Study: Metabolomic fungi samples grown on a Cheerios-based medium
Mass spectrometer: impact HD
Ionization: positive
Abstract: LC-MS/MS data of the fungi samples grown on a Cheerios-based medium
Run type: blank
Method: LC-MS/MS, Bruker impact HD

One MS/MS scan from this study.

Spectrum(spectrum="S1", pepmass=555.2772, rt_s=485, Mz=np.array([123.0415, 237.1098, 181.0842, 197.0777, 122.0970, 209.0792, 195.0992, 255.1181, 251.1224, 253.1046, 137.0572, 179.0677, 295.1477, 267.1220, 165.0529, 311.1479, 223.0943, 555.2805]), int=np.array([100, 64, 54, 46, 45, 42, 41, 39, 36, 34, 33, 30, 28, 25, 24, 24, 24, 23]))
Ion C26H44NaO11+, likely [M+Na]+ of C26H44O11; structure open. This scan alone may not settle the call.
Peak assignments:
- 295.1477 C23H19+
- 555.2805 C26H44NaO11+ (precursor)
